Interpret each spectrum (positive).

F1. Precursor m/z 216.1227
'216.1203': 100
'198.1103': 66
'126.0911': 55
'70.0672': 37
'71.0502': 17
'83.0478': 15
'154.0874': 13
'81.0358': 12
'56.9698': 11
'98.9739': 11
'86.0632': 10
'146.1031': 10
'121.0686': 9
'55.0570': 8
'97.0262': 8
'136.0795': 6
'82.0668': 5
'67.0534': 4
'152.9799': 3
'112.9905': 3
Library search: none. Formula: undetermined. Low-mass fragments fit 154.0874 C8H12NO2+, 71.0502 C4H7O+. It comes off at 21.6 min.

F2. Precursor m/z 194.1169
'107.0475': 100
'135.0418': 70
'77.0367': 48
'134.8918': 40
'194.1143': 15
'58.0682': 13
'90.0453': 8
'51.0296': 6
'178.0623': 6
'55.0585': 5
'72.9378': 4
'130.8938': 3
Composition C11H16NO2+; not identified further. A better scan would help confirm this. Much of the strong signal is not assigned to this ion. It comes off at 21.6 min.

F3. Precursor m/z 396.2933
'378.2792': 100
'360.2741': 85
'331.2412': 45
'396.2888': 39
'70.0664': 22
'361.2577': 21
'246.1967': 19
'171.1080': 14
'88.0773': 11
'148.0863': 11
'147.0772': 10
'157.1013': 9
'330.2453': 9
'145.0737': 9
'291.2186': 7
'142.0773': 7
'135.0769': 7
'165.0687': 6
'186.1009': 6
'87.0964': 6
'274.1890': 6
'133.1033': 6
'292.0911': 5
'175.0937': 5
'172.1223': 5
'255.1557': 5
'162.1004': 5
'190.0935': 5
Tentative composition C22H39N2O4+. The selected precursor is its M+1 isotope peak. It comes off at 21.6 min.

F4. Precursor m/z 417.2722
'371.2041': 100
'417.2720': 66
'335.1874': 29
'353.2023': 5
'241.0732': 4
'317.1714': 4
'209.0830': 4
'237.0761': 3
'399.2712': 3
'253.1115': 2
Composition C22H38N2NaO4+; not identified further. This ion alone may not settle the call. It comes off at 21.6 min.

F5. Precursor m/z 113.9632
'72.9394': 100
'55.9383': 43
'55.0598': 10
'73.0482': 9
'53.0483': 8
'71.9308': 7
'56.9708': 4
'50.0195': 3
Likely inorganic or metal-containing ion. It comes off at 21.6 min.

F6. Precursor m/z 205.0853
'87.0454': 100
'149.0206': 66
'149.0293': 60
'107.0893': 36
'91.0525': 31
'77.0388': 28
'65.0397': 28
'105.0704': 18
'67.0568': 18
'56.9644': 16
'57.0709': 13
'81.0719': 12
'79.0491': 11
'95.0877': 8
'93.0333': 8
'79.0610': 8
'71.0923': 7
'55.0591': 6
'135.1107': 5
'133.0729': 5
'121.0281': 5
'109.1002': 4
Composition C12H13O3+; not identified further. A better scan would help confirm this. Much of the strong signal is not assigned to this ion. It comes off at 21.6 min.

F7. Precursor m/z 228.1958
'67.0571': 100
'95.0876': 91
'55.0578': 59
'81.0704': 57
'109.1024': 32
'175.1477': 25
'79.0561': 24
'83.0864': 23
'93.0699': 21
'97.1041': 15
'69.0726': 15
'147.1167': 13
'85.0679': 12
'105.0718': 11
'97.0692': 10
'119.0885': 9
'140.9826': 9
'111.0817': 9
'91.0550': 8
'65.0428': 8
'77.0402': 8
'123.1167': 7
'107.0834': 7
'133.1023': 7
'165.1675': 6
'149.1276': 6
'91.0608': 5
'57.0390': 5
Composition C13H26NO2+; not identified further. A better scan would help confirm this. Much of the strong signal is not assigned to this ion. It comes off at 21.7 min.

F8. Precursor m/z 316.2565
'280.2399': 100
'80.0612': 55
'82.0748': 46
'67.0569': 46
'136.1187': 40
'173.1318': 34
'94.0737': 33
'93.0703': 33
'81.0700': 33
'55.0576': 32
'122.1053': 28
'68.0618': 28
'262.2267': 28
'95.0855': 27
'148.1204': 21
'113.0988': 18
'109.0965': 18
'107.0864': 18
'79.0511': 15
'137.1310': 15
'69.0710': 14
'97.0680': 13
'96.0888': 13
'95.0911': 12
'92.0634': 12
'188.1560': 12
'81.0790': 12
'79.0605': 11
Composition C18H35O4+; not identified further. The selected precursor is its M+1 isotope peak. It comes off at 21.7 min.

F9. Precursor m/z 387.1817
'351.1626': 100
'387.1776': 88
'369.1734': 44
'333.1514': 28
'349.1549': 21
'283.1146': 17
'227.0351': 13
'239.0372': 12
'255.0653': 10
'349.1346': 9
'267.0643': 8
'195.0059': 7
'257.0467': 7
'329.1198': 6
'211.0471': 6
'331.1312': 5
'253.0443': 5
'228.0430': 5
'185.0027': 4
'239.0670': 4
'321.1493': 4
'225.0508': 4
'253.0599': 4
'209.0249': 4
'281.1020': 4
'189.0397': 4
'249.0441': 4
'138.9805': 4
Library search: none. Formula: undetermined. Losses from the precursor: H2O to 369.1734, 2 H2O to 351.1626, 3 H2O to 333.1514. It comes off at 21.7 min.

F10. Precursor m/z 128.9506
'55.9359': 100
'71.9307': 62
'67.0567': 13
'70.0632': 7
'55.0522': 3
Tentative composition C2H3Cl2O2+. Much of the strong signal is not assigned to this ion. It comes off at 21.7 min.

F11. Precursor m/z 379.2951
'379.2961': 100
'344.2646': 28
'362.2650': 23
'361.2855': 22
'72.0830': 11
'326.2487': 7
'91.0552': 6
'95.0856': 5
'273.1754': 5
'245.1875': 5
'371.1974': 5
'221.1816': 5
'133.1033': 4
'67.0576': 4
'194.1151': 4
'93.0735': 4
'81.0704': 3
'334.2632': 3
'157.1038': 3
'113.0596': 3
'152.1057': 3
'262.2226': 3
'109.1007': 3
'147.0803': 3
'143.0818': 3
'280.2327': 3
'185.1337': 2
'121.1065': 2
Tentative composition C22H39N2O3+. It comes off at 21.7 min.

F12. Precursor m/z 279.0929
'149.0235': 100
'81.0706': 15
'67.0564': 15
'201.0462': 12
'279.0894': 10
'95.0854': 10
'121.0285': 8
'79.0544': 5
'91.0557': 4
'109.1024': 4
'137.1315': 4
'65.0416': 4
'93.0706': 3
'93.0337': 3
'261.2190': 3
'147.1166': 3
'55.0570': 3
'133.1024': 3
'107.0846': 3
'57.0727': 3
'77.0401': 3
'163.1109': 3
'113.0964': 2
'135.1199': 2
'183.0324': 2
Tentative composition C18H16OP+. Much of the strong signal is not assigned to this ion. It comes off at 21.7 min.

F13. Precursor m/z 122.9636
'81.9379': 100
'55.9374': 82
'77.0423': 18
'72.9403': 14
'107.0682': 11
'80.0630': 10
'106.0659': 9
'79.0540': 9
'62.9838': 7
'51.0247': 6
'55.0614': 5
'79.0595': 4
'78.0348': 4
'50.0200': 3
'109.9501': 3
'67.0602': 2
Likely inorganic or metal-containing ion. It comes off at 21.7 min.

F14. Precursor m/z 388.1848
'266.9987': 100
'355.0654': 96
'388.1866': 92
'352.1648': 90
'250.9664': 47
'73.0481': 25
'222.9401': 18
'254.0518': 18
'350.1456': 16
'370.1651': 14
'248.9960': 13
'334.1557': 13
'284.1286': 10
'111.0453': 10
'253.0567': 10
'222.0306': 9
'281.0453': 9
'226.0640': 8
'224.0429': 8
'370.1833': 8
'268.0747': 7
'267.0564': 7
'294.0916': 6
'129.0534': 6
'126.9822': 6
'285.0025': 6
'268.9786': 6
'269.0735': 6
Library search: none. Formula: undetermined. Losses from the precursor: 2 H2O to 352.1648, 3 H2O to 334.1557. Low-mass fragments fit 111.0453 C6H7O2+. It comes off at 21.7 min.

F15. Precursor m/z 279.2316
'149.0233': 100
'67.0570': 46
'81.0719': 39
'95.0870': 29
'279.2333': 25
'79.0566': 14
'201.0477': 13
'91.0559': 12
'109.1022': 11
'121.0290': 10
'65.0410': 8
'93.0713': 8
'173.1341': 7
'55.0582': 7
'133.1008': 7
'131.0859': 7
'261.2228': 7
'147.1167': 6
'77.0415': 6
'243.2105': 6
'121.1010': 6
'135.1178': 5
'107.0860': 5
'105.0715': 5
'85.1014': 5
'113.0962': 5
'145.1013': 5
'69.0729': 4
Composition C18H31O2+; not identified further. A better scan would help confirm this. Much of the strong signal is not assigned to this ion. It comes off at 21.7 min.

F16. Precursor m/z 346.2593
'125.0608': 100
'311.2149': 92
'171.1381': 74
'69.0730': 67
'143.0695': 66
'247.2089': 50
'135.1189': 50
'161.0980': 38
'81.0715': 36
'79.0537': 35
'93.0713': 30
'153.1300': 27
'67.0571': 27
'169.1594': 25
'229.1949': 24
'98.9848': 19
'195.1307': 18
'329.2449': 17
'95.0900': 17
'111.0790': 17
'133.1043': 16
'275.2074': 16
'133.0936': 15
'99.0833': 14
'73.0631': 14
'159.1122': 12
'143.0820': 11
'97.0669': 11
Tentative composition C18H36NO5+. A better scan would help confirm this. Much of the strong signal is not assigned to this ion. It comes off at 21.8 min.

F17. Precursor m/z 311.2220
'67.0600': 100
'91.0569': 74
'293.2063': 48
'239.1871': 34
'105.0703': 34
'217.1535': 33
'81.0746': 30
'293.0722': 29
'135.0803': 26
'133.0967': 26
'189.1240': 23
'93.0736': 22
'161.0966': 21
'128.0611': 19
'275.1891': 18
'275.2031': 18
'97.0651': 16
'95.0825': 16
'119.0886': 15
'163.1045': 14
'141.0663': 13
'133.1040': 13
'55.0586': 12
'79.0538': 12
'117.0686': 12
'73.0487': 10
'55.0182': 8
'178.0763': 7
Likely formula C18H30O4 ([M+H]+, ion C18H31O4+). Much of the strong signal is not assigned to this ion. It comes off at 21.8 min.

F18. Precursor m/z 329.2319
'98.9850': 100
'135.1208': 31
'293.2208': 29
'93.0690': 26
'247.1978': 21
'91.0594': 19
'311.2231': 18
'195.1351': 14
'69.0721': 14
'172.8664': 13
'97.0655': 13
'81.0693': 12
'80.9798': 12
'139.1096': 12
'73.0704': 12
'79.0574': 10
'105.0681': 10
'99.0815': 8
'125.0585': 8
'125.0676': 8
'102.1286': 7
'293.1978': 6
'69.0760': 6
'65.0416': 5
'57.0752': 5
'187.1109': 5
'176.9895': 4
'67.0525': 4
Tentative composition C18H33O5+. This ion alone may not settle the call. Much of the strong signal is not assigned to this ion. It comes off at 21.8 min.

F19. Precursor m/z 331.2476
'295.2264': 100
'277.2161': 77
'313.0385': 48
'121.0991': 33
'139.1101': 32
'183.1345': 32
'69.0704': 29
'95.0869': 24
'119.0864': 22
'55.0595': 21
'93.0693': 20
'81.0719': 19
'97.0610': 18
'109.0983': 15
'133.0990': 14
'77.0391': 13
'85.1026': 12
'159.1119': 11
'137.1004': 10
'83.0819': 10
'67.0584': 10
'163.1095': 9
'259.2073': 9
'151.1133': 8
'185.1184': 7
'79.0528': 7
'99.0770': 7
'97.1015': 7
Tentative composition C18H35O5+. It comes off at 21.9 min.
Fragment ions: m/z 69.0704 C5H9+ | m/z 77.0391 C6H5+ | m/z 93.0693 C7H9+ | m/z 95.0869 C7H11+ | m/z 97.1015 C7H13+ | m/z 119.0864 C9H11+ | m/z 151.1133 C10H15O+ | m/z 185.1184 C10H17O3+ | m/z 259.2073 C18H27O+ | m/z 277.2161 C18H29O2+ | m/z 295.2264 C18H31O3+

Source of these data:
Source given for the study: vinegar
Mass spectrometer: Agilent 5977B,  TripleTOF5600
Material: commercial vinegar
Dataset: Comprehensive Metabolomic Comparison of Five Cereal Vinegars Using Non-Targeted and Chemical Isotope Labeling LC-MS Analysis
